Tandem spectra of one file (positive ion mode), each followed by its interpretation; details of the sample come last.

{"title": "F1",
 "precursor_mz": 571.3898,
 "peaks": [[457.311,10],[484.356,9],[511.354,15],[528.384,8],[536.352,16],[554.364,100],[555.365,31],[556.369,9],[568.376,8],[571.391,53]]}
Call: Precursor loses NH3 to 554.364, H2O + NH3 to 536.352. No formula scored well. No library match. RT = 4.8 min

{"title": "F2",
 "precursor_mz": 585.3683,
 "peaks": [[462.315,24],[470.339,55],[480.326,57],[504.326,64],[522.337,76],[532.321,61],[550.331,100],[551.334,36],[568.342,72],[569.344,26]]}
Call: Precursor loses NH3 to 568.342, H2O + NH3 to 550.331. Tentative formulas, best first: C30H54N2O7P+, score 0.34. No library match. RT = 4.9 min

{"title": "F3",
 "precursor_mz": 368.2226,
 "peaks": [[98.097,13,"C6H12N+"],[237.116,8,"C16H15NO+•"],[253.122,10,"C17H17O2+ (loss of C6H13NO)"],[277.126,8],[281.116,9,"C18H17O3+ (loss of C5H13N)"],[283.133,22,"C18H19O3+ (loss of C5H11N)"],[290.129,9,"C20H18O2+•"],[305.153,28,"C21H21O2+ (loss of C2H9NO)"],[306.157,7],[368.223,100,"C23H30NO3+ precursor"]]}
Call: Tentative composition C23H30NO3+. RT = 5.0 min.
Ranked candidates for C23H29NO3 [M+H]+: Propiverine, CCCOC(C(=O)OC1CCN(C)CC1)(c1ccccc1)c1ccccc1, p=14%; Piperundecalidine, O=C(C=CC=CCCCCC=Cc1ccc2c(c1)OCO2)N1CCCCC1, p=4%; none of these, p=82%

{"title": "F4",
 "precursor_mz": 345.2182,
 "peaks": [[146.060,32,"C9H8NO+ (loss of C11H21NO2)"],[147.056,20],[184.075,16,"C12H10NO+ (loss of C8H19NO2)"],[206.068,16,"C10H10N2O3+•"],[216.064,11,"C12H10NO3+ (loss of C8H19N)"],[219.076,19,"C11H11N2O3+ (loss of C9H18)"],[284.200,39,"C19H26NO+ (loss of CH3NO2)"],[285.197,100,"C18H25N2O+ (loss of C2H4O2)"],[286.200,16],[345.218,28,"C20H29N2O3+ precursor"]]}
Call: C20H29N2O3+; most likely C20H28N2O3 as [M+H]+. No structure assigned. RT = 5.3 min

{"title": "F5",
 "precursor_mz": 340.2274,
 "peaks": [[164.071,2,"C9H10NO2+ (loss of C13H20)"],[175.099,4,"C11H13NO+•"],[178.085,11],[179.095,18,"C10H13NO2+•"],[180.097,2],[192.103,9,"C11H14NO2+ (loss of C11H16)"],[193.109,7,"C11H15NO2+•"],[206.118,5,"C12H16NO2+ (loss of C10H14)"],[234.150,2],[340.227,100,"C22H30NO2+ precursor"]]}
Call: [M+H]+ of C22H29NO2; best candidate, uncertain: COc1c(C)[nH]c2c(c1=O)C(CCCCCc1ccccc1)CCC2. RT = 5.4 min.
Ranked candidates for C22H29NO2 [M+H]+: COc1c(C)[nH]c2c(c1=O)C(CCCCCc1ccccc1)CCC2, p=52%; none of these, p=48%

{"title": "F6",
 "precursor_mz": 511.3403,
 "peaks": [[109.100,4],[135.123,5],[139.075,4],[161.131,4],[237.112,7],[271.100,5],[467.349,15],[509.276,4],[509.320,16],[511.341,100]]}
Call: C30H48NaO5+; most likely C30H48O5 as [M+Na]+. No structure assigned. RT = 5.6 min

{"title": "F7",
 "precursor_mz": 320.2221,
 "peaks": [[164.071,4,"C9H10NO2+ (loss of C10H20O)"],[165.076,3],[178.086,4,"C10H12NO2+ (loss of C9H18O)"],[179.098,3],[192.063,4],[193.074,17,"C10H11NO3+•"],[206.081,10,"C11H12NO3+ (loss of C8H18)"],[207.088,9,"C11H13NO3+•"],[220.101,4],[320.222,100,"C19H30NO3+ precursor"]]}
Call: C19H30NO3+; most likely C19H29NO3 as [M+H]+. No structure assigned. RT = 5.9 min.
Ranked candidates for C19H29NO3 [M+H]+: Antidesmone, CCCCCCCCC1CCC(=O)c2[nH]c(C)c(OC)c(=O)c21, p=44%; none of these, p=56%

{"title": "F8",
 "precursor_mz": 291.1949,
 "peaks": [[105.069,46],[109.064,8,"C7H9O+ (loss of C11H18O2)"],[131.084,16],[137.059,15,"C8H9O2+ (loss of C10H18O)"],[145.101,43,"C11H13+ (loss of C7H14O3)"],[159.117,100,"C12H15+ (loss of C6H12O3)"],[173.132,29,"C13H17+ (loss of C5H10O3)"],[185.135,9],[201.165,15],[203.141,9]]}
Call: Tentative composition C18H27O3+. RT = 6.0 min

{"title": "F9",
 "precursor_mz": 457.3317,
 "peaks": [[121.101,16,"C9H13+"],[147.117,18,"C11H15+"],[175.148,26,"C13H19+"],[177.163,100],[187.149,20],[189.163,22,"C14H21+"],[201.164,28,"C15H21+"],[203.143,22,"C14H19O+"],[217.159,24,"C15H21O+"],[457.331,87,"C29H45O4+ precursor"]]}
Call: Ion formula C29H45O4+; adduct and structure open. RT = 6.3 min.
Ranked candidates for C29H44O4 [M+H]+: 30-Norhederagenin, C=C1CCC2(C(=O)O)CCC3(C)C(=CCC4C5(C)CCC(O)C(C)(CO)C5CCC43C)C2C1, p=5%; CC(C)=CCCC1=C2C(CC3(C)C2CC(O)C2C4(C)CCC(O)C(C)C4CCC23C)OC1=O, p=5%; none of these, p=90%

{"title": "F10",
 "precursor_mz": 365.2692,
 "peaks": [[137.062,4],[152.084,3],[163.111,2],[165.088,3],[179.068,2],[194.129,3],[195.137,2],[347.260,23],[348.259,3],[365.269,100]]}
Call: Ion formula C22H37O4+; adduct and structure open. A better scan would help confirm this. RT = 6.6 min

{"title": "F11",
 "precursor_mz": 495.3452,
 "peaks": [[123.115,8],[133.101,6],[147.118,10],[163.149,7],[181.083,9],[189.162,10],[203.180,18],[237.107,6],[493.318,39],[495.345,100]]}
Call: Fragments with one fitting formula: 163.149 C12H19+, 133.101 C10H13+. No formula scored well. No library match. RT = 6.7 min

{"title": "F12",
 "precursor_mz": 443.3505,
 "peaks": [[107.085,40,"C8H11+"],[109.101,44,"C8H13+"],[111.081,48,"C7H11O+"],[119.085,43,"C9H11+"],[121.101,46,"C9H13+"],[133.101,45,"C10H13+"],[135.116,46,"C10H15+"],[147.116,44,"C11H15+"],[161.132,61,"C12H17+"],[203.142,100]]}
Call: C29H47O3+; most likely C29H46O3 as [M+H]+. No structure assigned. RT = 7.2 min.
Ranked candidates for C29H46O3 [M+H]+: CC1(C)CCC2(O)C(=O)CC3(C)C(=CCC4C5(C)CCC(O)C(C)(C)C5CCC43C)C2C1, p=5%; CC1(C)CC2=C(C(=O)CC3(C)C2CCC2C4(C)CCC(O)C(C)(C)C4CCC23C)C(O)C1 (in silico), p=4%; CC1CCC23COC4(CCC5C6(C)CCC(O)C(C)(C)C6CCC5(C)C4(C)CC2=O)C3C1, p=3%; none of these, p=88%

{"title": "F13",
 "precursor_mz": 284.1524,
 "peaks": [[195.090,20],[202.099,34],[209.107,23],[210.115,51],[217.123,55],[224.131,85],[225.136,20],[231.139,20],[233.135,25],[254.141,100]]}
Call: Precursor loses CH2O to 254.141, C2H4O2 to 224.131. No formula scored well. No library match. RT = 7.3 min

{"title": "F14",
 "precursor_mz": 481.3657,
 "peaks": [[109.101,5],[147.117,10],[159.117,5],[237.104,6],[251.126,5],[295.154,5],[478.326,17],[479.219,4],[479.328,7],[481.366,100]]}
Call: Ion formula C30H50NaO3+; adduct and structure open. Another ion of the same compound would help confirm this. RT = 7.4 min

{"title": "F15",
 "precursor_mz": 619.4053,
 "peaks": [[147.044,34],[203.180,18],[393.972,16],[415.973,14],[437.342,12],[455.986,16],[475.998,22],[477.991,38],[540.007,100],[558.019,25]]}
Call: Tentative composition C30H60NaO11+. Much of the strong signal is not assigned to this ion. RT = 7.4 min

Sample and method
Source: Ceratotherium simum simum
MS platform: maXis
Preparation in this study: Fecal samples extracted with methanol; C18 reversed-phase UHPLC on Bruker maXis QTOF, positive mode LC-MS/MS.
This injection: method: C18 UHPLC, Bruker maXis QTOF, positive mode; material: feces; extract: methanol
Dataset: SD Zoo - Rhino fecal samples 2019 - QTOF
Tags: rhino, transition, fecal metabolome
Accession: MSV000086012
